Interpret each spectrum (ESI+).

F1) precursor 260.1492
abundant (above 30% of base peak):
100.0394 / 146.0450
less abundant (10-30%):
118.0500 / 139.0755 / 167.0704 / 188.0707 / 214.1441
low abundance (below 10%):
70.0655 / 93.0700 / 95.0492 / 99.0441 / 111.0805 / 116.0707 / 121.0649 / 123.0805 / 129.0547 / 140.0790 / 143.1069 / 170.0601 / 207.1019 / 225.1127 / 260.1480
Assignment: C12H22NO5+; most likely C12H21NO5 as [M+H]+. No structure assigned. Estimated probability 0.88. RT 1.7 min.
Peak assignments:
260.1480 C12H22NO5+ (precursor)
225.1127 C12H17O4+ (H2O + NH3 lost)
214.1441 C11H20NO3+ (CH2O2 lost)
207.1019 C12H15O3+ (2 H2O + NH3 lost)
167.0704 C9H11O3+ (C3H11NO2 lost)
146.0450 C5H8NO4+ (C7H14O lost)
143.1069 C8H15O2+ (C4H7NO3 lost)
139.0755 C8H11O2+ (C4H11NO3 lost)
129.0547 C6H9O3+ (C6H13NO2 lost)
121.0649 C8H9O+ (C4H13NO4 lost)
118.0500 C4H8NO3+ (C8H14O2 lost)
116.0707 C5H10NO2+ (C7H12O3 lost)
111.0805 C7H11O+ (C5H11NO4 lost)
100.0394 C4H6NO2+ (C8H16O3 lost)
99.0441 C5H7O2+ (C7H15NO3 lost)
95.0492 C6H7O+ (C6H15NO4 lost)
93.0700 C7H9+ (C5H13NO5 lost)
70.0655 C4H8N+ (C8H14O5 lost)

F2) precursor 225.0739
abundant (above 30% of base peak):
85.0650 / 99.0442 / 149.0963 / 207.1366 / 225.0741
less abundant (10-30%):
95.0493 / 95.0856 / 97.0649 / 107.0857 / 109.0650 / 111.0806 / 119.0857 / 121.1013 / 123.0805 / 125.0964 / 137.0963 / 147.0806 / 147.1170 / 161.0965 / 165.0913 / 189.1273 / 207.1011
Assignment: C9H14NaO5+; most likely C9H14O5 as [M+Na]+. No structure assigned. Estimated probability 0.76. RT 1.7 min.
Peak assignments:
225.0741 C9H14NaO5+ (precursor)
111.0806 C7H11O+ (C2H3NaO4 lost)
109.0650 C7H9O+ (C2H5NaO4 lost)
107.0857 C8H11+ (CH3NaO5 lost)
99.0442 C5H7O2+ (C4H7NaO3 lost)
97.0649 C6H9O+ (C3H5NaO4 lost)
95.0856 C7H11+ (C2H3NaO5 lost)
95.0493 C6H7O+ (C3H7NaO4 lost)
85.0650 C5H9O+ (C4H5NaO4 lost)

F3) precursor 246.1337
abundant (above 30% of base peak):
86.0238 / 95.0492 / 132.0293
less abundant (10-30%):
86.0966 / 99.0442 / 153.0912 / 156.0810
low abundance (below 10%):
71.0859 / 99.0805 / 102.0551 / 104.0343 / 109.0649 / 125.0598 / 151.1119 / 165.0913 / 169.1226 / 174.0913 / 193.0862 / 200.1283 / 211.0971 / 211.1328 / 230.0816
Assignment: C11H20NO5+; most likely C11H19NO5 as [M+H]+. No structure assigned. This scan alone may not settle the call. Estimated probability 0.93. RT 1.6 min.
Candidates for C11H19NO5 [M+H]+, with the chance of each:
CCCCCC(=O)CC(NCC(=O)O)C(=O)O (in silico) 18%
something else 82%
Peak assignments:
211.0971 C11H15O4+ (H2O + NH3 lost)
200.1283 C10H18NO3+ (CH2O2 lost)
193.0862 C11H13O3+ (2 H2O + NH3 lost)
169.1226 C10H17O2+ (CH3NO3 lost)
156.0810 C11H10N+ (H10O5 lost)
153.0912 C9H13O2+ (C2H7NO3 lost)
132.0293 C4H6NO4+ (C7H14O lost)
109.0649 C7H9O+ (C4H11NO4 lost)
104.0343 C3H6NO3+ (C8H14O2 lost)
102.0551 C4H8NO2+ (C7H12O3 lost)
99.0805 C6H11O+ (C5H9NO4 lost)
99.0442 C5H7O2+ (C6H13NO3 lost)
95.0492 C6H7O+ (C5H13NO4 lost)
86.0966 C5H12N+ (C6H8O5 lost)
86.0238 C3H4NO2+ (C8H16O3 lost)
71.0859 C5H11+ (C6H9NO5 lost)

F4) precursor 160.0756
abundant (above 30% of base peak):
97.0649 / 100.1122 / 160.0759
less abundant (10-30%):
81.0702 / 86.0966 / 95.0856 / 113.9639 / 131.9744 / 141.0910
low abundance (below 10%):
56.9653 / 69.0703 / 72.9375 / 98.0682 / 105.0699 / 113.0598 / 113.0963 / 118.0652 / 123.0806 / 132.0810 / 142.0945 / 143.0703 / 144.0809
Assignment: C10H10NO+; most likely C10H9NO as [M+H]+. No structure assigned. RT 1.7 min.

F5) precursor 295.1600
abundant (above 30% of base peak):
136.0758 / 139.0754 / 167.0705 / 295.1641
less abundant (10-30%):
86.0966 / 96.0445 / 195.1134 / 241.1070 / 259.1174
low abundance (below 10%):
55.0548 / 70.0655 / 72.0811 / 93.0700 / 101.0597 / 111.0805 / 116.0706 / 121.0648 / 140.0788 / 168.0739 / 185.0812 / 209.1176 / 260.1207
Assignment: Low-mass fragments fit 116.0706 C5H10NO2+, 93.0700 C7H9+, 86.0966 C5H12N+, 72.0811 C4H10N+, 70.0655 C4H8N+, 55.0548 C4H7+. Often a marker: 86.0966 (leucine or isoleucine immonium); isomers are possible. RT 1.8 min.

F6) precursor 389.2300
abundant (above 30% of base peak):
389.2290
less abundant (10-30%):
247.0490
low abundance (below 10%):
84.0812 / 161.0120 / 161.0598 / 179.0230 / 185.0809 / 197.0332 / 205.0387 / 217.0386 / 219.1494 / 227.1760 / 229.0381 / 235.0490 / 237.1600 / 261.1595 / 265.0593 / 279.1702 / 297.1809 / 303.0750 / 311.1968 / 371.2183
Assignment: Mass differences fit H2O to 371.2183, C6H10O5 to 227.1760. Low-mass fragments fit 84.0812 C5H10N+. RT 1.7 min.

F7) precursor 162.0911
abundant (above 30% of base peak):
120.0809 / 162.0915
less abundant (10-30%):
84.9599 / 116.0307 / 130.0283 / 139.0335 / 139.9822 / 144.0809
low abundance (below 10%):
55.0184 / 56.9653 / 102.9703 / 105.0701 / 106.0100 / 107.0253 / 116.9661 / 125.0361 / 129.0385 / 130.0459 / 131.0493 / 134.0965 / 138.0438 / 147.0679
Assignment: C10H12NO+; most likely C10H11NO as [M+H]+. No structure assigned. RT 1.6 min.

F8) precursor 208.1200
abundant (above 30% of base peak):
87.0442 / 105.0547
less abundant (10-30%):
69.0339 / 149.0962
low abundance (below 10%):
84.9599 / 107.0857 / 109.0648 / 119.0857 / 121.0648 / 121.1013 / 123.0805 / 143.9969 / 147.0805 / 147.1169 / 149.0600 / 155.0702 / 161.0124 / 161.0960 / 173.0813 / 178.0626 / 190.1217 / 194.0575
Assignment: Low-mass fragments fit 105.0547 C4H9O3+, 87.0442 C4H7O2+. RT 1.7 min.

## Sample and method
Species: Homo sapiens
Acquired on: Q Exactive
Method: C18 positive ESI, Q Exactive
Material: feces
Clinical group: healthy
Extract: ethanol-water (9:1)
Data set: Amerindians UrbanizationGradient
Tags: feces, urine, skin, urban
MassIVE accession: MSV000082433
